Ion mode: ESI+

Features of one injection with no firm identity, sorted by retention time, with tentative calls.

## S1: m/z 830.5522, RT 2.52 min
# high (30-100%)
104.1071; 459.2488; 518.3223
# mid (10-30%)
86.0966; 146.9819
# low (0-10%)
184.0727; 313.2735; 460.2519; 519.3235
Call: [M+Na]+ of C42H82NO11P; a weak lead is CCCCCCCCCCCCCCCC(=O)OCC(COP(=O)([O-])OCC[N+](C)(C)C)OC(=O)CCCCCCCC1OOC(CCCCCCCC)O1 or something close to it.
Ranked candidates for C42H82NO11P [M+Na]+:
  CCCCCCCCCCCCCCCC(=O)OCC(COP(=O)([O-])OCC[N+](C)(C)C)OC(=O)CCCCCCCC1OOC(CCCCCCCC)O1: 38%
  not listed: 62%
Fragment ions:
  518.3223 C24H50NNaO7P+
  459.2488 C21H41NaO7P+
  313.2735 C19H37O3+
  146.9819 C2H5NaO4P+
  104.1071 C5H14NO+
  86.0966 C5H12N+

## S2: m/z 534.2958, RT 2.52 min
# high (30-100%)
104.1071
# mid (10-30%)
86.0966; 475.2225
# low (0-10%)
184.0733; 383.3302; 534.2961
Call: Probably LPC 16:0, C24H50NO7P, as [M+K]+.
Fragment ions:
  534.2961 precursor
  475.2225 C21H41KO7P+
  104.1071 C5H14NO+
  86.0966 C5H12N+

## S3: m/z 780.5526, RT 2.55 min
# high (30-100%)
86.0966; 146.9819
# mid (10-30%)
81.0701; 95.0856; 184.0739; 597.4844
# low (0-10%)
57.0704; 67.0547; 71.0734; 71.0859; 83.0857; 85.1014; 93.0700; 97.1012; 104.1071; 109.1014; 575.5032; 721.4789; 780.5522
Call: C42H80NNaO8P+; most likely C42H80NO8P as [M+Na]+. No structure assigned. Class: Glycerophospholipids.
Fragment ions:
  780.5522 precursor
  721.4789 C39H71NaO8P+
  146.9819 C2H5NaO4P+
  109.1014 C8H13+
  95.0856 C7H11+
  86.0966 C5H12N+
  81.0701 C6H9+
  71.0859 C5H11+
  67.0547 C5H7+
  57.0704 C4H9+

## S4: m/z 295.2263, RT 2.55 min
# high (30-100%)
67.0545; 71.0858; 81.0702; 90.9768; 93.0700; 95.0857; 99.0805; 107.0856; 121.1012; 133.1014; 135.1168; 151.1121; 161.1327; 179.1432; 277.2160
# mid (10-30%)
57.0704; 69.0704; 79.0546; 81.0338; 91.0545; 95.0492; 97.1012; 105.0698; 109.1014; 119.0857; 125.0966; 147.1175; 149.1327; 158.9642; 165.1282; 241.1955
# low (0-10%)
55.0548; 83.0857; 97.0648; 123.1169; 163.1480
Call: C18H31O3+; most likely C18H30O3 as [M+H]+. No structure assigned. Class: Fatty Acyls.
Fragment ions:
  277.2160 C18H29O2+
  241.1955 C18H25+
  179.1432 C12H19O+
  165.1282 C11H17O+
  163.1480 C12H19+
  161.1327 C12H17+
  151.1121 C10H15O+
  149.1327 C11H17+
  147.1175 C11H15+
  135.1168 C10H15+
  133.1014 C10H13+
  125.0966 C8H13O+
  123.1169 C9H15+
  121.1012 C9H13+
  119.0857 C9H11+
  109.1014 C8H13+
  107.0856 C8H11+
  105.0698 C8H9+
  99.0805 C6H11O+
  97.1012 C7H13+
  97.0648 C6H9O+
  95.0857 C7H11+
  95.0492 C6H7O+
  93.0700 C7H9+
  91.0545 C7H7+
  83.0857 C6H11+
  81.0702 C6H9+
  81.0338 C5H5O+
  79.0546 C6H7+
  71.0858 C5H11+
  69.0704 C5H9+
  67.0545 C5H7+
  57.0704 C4H9+
  55.0548 C4H7+

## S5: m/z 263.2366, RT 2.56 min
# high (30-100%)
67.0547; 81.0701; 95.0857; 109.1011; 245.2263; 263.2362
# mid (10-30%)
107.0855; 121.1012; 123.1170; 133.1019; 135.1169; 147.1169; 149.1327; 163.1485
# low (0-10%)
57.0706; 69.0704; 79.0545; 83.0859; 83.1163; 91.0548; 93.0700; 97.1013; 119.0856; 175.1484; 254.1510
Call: Ion formula C18H31O+; adduct and structure open. Class: Fatty Acyls.
Fragment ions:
  263.2362 precursor
  245.2263 C18H29+
  175.1484 C13H19+
  163.1485 C12H19+
  149.1327 C11H17+
  147.1169 C11H15+
  135.1169 C10H15+
  133.1019 C10H13+
  123.1170 C9H15+
  121.1012 C9H13+
  119.0856 C9H11+
  109.1011 C8H13+
  107.0855 C8H11+
  97.1013 C7H13+
  95.0857 C7H11+
  93.0700 C7H9+
  91.0548 C7H7+
  83.0859 C6H11+
  81.0701 C6H9+
  79.0545 C6H7+
  69.0704 C5H9+
  67.0547 C5H7+
  57.0706 C4H9+

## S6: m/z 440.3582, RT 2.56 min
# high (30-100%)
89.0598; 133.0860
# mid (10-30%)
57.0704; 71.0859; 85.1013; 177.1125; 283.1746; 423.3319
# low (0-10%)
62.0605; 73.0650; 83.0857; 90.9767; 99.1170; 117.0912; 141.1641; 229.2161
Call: [M+NH4]+ of C22H46O7; a weak lead is CCCCCCCCCCOCCOCCOCCOCCOCCOCCO or something close to it. Class: Organooxygen compounds.
Ranked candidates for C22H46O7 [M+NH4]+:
  CCCCCCCCCCOCCOCCOCCOCCOCCOCCO: 64%
  CC(C)CCCCCCCOCCOCCOCCOCCOCCOCCO: 6%
  not listed: 30%
Fragment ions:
  423.3319 C22H47O7+
  283.1746 C12H27O7+
  229.2161 C14H29O2+
  177.1125 C8H17O4+
  133.0860 C6H13O3+
  117.0912 C6H13O2+
  89.0598 C4H9O2+
  85.1013 C6H13+
  73.0650 C4H9O+
  71.0859 C5H11+
  57.0704 C4H9+

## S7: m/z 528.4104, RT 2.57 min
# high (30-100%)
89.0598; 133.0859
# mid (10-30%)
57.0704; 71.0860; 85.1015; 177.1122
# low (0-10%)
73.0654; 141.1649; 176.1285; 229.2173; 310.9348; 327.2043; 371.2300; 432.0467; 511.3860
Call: Likely CCCCCCCCCCOCCOCCOCCOCCOCCOCCOCCOCCO or a close isomer (C26H54O9, [M+NH4]+). Class: Organooxygen compounds.
Ranked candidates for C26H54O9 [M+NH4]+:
  CCCCCCCCCCOCCOCCOCCOCCOCCOCCOCCOCCO: 71%
  not listed: 29%
Fragment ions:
  511.3860 C26H55O9+
  229.2173 C14H29O2+
  177.1122 C8H17O4+
  176.1285 C8H18NO3+
  133.0859 C6H13O3+
  89.0598 C4H9O2+
  85.1015 C6H13+
  71.0860 C5H11+
  57.0704 C4H9+

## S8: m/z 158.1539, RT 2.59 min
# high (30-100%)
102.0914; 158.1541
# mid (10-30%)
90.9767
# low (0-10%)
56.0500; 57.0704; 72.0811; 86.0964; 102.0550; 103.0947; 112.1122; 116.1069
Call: C9H20NO+; most likely C9H19NO as [M+H]+. No structure assigned.
Fragment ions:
  158.1541 precursor
  112.1122 C7H14N+
  102.0914 C5H12NO+
  86.0964 C5H12N+
  72.0811 C4H10N+
  57.0704 C4H9+
  56.0500 C3H6N+

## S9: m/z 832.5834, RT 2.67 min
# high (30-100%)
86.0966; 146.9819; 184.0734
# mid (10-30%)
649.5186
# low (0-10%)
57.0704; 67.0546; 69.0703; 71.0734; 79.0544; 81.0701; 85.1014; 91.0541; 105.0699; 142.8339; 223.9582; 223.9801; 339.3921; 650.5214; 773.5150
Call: C46H84NNaO8P+; most likely C46H84NO8P as [M+Na]+. No structure assigned. Class: Glycerophospholipids.
Fragment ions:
  146.9819 C2H5NaO4P+
  86.0966 C5H12N+
  85.1014 C6H13+
  81.0701 C6H9+
  79.0544 C6H7+
  57.0704 C4H9+

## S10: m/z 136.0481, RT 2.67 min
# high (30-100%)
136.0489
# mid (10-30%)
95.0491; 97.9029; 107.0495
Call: Ion formula C4H7N3NaO+; adduct and structure open. Another ion of the same compound would help confirm this.

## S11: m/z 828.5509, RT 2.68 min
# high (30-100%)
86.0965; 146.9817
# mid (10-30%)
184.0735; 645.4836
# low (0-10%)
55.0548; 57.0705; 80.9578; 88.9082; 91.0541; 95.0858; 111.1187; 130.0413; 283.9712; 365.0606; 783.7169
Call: Probably PC 38:6, C46H80NO8P, as [M+Na]+.
Fragment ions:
  146.9817 C2H5NaO4P+
  95.0858 C7H11+
  91.0541 C7H7+
  86.0965 C5H12N+
  57.0705 C4H9+
  55.0548 C4H7+

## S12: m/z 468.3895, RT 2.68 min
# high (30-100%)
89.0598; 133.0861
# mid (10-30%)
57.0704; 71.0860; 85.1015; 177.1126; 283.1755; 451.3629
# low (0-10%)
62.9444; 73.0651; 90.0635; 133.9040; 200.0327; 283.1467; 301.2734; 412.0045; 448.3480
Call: [M+NH4]+ of C24H50O7; a weak lead is Hexaethylene glycol monododecyl ether, CCCCCCCCCCCCOCCOCCOCCOCCOCCOCCO or something close to it. Class: Organooxygen compounds.
Ranked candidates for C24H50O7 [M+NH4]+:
  Hexaethylene glycol monododecyl ether, CCCCCCCCCCCCOCCOCCOCCOCCOCCOCCO: 34%
  not listed: 66%
Fragment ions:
  451.3629 C24H51O7+
  283.1755 C12H27O7+
  85.1015 C6H13+
  71.0860 C5H11+
  57.0704 C4H9+

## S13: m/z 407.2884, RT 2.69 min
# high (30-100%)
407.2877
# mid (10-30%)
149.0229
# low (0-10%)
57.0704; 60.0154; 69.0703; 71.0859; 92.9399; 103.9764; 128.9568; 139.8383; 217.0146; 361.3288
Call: By mass alone: 71.0859 C5H11+, 69.0703 C5H9+, 57.0704 C4H9+.

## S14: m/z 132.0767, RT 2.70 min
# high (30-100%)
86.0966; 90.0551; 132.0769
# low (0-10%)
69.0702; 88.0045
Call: Ion formula C4H10N3O2+; adduct and structure open. Some main peaks are unassigned, so the spectrum may be mixed.

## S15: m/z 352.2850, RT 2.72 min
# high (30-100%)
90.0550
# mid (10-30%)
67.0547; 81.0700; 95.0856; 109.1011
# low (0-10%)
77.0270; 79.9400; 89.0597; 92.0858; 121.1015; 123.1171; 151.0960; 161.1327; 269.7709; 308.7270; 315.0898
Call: C21H38NO3+; most likely C21H37NO3 as [M+H]+. No structure assigned. Class: Carboxylic acids and derivatives.
Fragment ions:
  161.1327 C12H17+
  123.1171 C9H15+
  121.1015 C9H13+
  109.1011 C8H13+
  95.0856 C7H11+
  90.0550 C3H8NO2+
  81.0700 C6H9+
  67.0547 C5H7+

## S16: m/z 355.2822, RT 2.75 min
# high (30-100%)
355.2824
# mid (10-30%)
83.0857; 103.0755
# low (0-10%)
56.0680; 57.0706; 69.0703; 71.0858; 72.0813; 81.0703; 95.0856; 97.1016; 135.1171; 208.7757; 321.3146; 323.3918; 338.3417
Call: C19H40NaO4+; most likely C19H40O4 as [M+Na]+. No structure assigned. Another ion of the same compound would help confirm this.
Fragment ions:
  355.2824 precursor
  135.1171 C10H15+
  103.0755 C5H11O2+
  97.1016 C7H13+
  95.0856 C7H11+
  83.0857 C6H11+
  81.0703 C6H9+
  71.0858 C5H11+
  69.0703 C5H9+
  57.0706 C4H9+
